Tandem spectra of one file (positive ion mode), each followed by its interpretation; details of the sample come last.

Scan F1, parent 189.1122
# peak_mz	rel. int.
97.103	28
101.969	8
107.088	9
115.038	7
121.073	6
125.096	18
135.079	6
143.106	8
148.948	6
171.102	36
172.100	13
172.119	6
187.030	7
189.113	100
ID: Precursor loses 3 H2O to 135.079. Formula: undetermined. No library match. RT 3.3 min.

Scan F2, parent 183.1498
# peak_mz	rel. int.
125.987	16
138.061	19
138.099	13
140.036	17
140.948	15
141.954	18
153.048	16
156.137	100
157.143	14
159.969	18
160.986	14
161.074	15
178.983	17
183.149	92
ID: Composition C10H19N2O+; not identified further. A better scan would help confirm this. RT 3.3 min.

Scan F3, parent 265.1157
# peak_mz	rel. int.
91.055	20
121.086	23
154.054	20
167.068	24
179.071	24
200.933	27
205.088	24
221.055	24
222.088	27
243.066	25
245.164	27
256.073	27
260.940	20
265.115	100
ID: Low-mass fragments fit 121.086 C5H13O3+, 91.055 C7H7+. Formula: undetermined. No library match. RT 2.5 min.

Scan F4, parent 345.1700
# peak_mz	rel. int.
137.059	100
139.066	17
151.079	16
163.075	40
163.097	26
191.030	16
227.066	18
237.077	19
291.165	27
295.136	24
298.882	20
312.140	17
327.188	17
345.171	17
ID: Ion formula probably C18H26NaO5+. RT 3.1 min.

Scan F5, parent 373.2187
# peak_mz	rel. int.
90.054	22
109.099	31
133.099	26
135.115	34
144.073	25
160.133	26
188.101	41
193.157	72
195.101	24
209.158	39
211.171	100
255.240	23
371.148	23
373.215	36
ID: Low-mass fragments fit 90.054 C3H8NO2+. Formula: undetermined. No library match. RT 3.2 min.

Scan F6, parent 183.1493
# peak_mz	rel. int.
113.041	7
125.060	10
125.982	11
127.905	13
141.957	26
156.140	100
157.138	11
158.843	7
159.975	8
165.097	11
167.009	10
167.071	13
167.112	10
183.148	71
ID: Ion formula probably C10H19N2O+. A better scan would help confirm this. RT 3.4 min.

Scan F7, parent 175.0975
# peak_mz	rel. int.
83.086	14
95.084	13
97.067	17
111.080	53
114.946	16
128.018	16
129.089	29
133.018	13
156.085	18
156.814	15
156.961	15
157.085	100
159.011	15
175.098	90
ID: Precursor loses H2O to 157.085, CH2O2 + H2O to 111.080. Candidate ion formulas, none certain: C8H15O4+, score 0.76. The first would be C8H14O4 as [M+H]+. If C8H15O4+: peaks explained: 157.085 C8H13O3+, 111.080 C7H11O+, 83.086 C6H11+. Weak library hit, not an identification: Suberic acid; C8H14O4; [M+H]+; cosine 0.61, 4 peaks. RT 2.8 min.

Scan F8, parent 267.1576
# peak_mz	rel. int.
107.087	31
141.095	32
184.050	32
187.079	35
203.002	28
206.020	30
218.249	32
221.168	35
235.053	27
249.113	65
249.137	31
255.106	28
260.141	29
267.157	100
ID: Ion formula probably C13H24NaO4+. A better scan would help confirm this. Some main peaks are unassigned, so the spectrum may be mixed. RT 2.9 min.

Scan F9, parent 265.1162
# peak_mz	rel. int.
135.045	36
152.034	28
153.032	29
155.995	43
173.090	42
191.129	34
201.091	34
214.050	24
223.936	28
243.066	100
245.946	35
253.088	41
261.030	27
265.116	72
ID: Ion formula probably C11H18N2NaO4+. Another ion of the same compound would help confirm this. RT 2.5 min.

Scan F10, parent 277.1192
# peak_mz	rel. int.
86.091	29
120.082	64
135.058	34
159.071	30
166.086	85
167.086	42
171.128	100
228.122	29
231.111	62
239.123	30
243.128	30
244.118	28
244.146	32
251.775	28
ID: Precursor loses H2S to 243.128, CH2O2 to 231.111. Formula: undetermined. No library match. RT 2.7 min.

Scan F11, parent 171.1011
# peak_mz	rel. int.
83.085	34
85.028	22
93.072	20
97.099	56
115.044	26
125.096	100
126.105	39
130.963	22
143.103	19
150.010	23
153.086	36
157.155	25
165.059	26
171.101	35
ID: Precursor loses C2H2O3 to 97.099. Low-mass fragments fit 85.028 C4H5O2+, 83.085 C6H11+. Formula: undetermined. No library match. RT 3.2 min.

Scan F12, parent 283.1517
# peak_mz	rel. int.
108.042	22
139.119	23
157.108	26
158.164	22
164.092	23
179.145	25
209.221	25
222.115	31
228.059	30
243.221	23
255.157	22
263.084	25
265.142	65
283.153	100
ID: Low-mass fragments fit 158.164 C8H20N3+, 157.108 C6H13N4O+. Formula: undetermined. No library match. RT 2.6 min.

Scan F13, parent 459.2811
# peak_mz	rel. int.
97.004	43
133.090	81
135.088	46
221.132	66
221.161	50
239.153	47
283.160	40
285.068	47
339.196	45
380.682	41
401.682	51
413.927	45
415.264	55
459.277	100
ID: Ion formula probably C20H43O11+. A better scan would help confirm this. Some main peaks are unassigned, so the spectrum may be mixed. RT 2.8 min.

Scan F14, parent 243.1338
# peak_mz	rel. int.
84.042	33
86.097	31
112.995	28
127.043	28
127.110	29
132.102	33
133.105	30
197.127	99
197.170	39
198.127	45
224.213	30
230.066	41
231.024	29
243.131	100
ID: Precursor loses CH2O2 to 197.127. Low-mass fragments fit 132.102 C6H14NO2+, 86.097 C5H12N+. Formula: undetermined. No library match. RT 2.5 min.

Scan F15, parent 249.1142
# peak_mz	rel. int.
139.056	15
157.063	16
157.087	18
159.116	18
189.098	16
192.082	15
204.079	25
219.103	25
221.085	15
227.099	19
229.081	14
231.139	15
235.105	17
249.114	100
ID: Ion formula probably C14H17O4+. Some main peaks are unassigned, so the spectrum may be mixed. RT 2.8 min.

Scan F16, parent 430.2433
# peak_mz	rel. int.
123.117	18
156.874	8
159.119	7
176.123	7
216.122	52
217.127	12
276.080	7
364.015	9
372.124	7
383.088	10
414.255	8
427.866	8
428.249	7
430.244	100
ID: Low-mass fragments fit 123.117 C9H15+. Formula: undetermined. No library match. RT 2.9 min.

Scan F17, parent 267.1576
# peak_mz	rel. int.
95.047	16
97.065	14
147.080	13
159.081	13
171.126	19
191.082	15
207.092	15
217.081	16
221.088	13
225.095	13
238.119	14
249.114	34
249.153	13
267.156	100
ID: Ion formula probably C13H24NaO4+. A better scan would help confirm this. RT 3.0 min.

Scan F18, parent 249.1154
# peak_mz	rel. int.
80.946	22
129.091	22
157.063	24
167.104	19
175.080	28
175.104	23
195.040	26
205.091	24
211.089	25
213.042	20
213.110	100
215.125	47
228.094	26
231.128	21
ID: Precursor loses H2S to 215.125. Formula: undetermined. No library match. RT 2.8 min.

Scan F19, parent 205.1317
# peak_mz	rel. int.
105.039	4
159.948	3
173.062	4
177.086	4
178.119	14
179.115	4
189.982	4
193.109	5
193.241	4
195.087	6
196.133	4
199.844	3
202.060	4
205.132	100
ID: Ion formula probably C10H18N2NaO+. A better scan would help confirm this. RT 3.4 min.

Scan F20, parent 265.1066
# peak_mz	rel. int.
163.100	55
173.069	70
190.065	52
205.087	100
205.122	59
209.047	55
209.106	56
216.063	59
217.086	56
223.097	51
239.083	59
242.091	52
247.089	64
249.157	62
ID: Ion formula probably C12H18NaO5+. A better scan would help confirm this. Some main peaks are unassigned, so the spectrum may be mixed. RT 3.2 min.

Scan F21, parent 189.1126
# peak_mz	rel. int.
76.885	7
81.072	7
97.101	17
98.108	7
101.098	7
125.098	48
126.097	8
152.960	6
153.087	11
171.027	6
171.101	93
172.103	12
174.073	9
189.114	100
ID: Precursor loses H2O to 171.101. Low-mass fragments fit 97.101 C7H13+. Formula: undetermined. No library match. RT 3.2 min.

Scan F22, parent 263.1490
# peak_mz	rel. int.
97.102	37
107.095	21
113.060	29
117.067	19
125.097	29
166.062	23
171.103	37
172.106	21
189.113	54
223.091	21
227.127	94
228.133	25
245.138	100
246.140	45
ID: Ion formula probably C12H23O6+. The call may need more than this one scan. Some main peaks are unassigned, so the spectrum may be mixed. RT 3.1 min.

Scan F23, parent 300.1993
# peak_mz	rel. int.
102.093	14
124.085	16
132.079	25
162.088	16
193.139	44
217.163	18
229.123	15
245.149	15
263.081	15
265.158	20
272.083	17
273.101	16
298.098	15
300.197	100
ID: Formula: undetermined. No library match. RT 2.6 min.

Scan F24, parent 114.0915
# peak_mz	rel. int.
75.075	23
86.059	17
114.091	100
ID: Composition C6H12NO+; not identified further. A better scan would help confirm this. RT 2.6 min.

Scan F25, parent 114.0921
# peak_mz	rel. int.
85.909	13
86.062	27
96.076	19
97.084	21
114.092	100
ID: Composition C6H12NO+; not identified further. RT 2.7 min.

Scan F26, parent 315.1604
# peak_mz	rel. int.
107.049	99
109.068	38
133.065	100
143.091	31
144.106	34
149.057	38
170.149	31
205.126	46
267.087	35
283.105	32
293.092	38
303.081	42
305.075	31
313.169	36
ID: Ion formula probably C19H23O4+. A better scan would help confirm this. Some main peaks are unassigned, so the spectrum may be mixed. RT 3.3 min.

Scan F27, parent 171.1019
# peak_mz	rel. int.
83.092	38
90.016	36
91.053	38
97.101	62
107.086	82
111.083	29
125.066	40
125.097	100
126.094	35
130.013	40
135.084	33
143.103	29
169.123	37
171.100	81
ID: Precursor loses C2H2O3 to 97.101. Candidate ion formulas, none certain: C9H15O3+, score 0.77. If C9H15O3+: fragments: 125.097 C8H13O+, 107.086 C8H11+, 97.101 C7H13+, 91.053 C7H7+. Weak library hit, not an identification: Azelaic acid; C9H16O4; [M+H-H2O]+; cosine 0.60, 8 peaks. RT 3.2 min.

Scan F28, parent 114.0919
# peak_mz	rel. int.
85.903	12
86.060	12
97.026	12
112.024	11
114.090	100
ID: Likely formula C6H11NO ([M+H]+, ion C6H12NO+). RT 2.7 min.

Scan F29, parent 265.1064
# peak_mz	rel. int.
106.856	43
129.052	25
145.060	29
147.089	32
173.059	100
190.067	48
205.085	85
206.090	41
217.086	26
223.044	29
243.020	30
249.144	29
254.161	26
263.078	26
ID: Ion formula probably C12H18NaO5+. RT 3.2 min.

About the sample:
Organism or sample type: Homo sapiens
MS platform: maXis
Sample metadata: method: C18 reverse phase, ESI positive, maXis; clinical group: healthy; extract: ethanol-water (1:1); material: hand skin swab
Title: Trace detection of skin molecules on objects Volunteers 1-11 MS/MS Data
Tags: proteomics
